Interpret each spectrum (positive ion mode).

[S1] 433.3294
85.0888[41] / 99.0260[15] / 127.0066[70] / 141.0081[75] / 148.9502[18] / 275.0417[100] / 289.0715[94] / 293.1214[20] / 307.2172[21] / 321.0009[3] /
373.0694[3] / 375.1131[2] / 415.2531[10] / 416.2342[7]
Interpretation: Tentative composition C27H45O4+. A better scan would help confirm this. Much of the strong signal is not assigned to this ion. RT = 14.5 min

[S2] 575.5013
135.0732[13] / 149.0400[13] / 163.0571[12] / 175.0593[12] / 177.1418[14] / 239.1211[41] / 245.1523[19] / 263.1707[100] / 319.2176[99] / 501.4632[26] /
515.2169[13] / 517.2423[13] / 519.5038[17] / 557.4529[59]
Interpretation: Ion formula C37H67O4+; adduct and structure open. A better scan would help confirm this. RT = 14.4 min

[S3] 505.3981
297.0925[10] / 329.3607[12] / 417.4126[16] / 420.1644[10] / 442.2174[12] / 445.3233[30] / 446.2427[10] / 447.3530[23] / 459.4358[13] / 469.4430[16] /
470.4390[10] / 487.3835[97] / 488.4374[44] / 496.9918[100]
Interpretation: Tentative composition C30H53N2O4+. A better scan would help confirm this. RT = 14.7 min

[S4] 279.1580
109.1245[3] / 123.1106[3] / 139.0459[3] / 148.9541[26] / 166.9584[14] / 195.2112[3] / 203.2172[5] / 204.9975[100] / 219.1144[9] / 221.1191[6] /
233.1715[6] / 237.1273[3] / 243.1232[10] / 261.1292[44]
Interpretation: Ion formula C16H23O4+; adduct and structure open. A better scan would help confirm this. Much of the strong signal is not assigned to this ion. RT = 14.4 min

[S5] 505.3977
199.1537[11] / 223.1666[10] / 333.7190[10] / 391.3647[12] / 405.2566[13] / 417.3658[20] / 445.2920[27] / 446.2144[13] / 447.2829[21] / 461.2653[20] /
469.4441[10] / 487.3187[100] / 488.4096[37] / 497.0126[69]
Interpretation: Tentative composition C30H53N2O4+. A better scan would help confirm this. Much of the strong signal is not assigned to this ion. RT = 14.9 min

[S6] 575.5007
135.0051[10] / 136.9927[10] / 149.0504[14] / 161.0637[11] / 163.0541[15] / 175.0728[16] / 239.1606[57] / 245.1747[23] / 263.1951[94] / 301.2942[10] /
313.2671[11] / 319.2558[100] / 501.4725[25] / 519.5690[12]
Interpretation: Tentative composition C37H67O4+. A better scan would help confirm this. RT = 14.8 min

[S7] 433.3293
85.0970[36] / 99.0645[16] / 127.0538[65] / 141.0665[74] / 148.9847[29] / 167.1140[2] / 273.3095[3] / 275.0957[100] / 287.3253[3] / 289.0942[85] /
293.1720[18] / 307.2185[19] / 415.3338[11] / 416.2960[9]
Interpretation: Tentative composition C27H45O4+. A better scan would help confirm this. Much of the strong signal is not assigned to this ion. RT = 14.7 min

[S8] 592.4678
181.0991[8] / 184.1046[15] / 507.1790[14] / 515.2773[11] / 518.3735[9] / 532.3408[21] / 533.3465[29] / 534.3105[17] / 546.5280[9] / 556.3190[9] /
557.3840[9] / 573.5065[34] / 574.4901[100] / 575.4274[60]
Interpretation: Ion formula C32H67NO6P+; adduct and structure open. A better scan would help confirm this. RT = 14.3 min

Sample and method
Organism: Homo sapiens
MS platform: LTQ Velos ETD
Run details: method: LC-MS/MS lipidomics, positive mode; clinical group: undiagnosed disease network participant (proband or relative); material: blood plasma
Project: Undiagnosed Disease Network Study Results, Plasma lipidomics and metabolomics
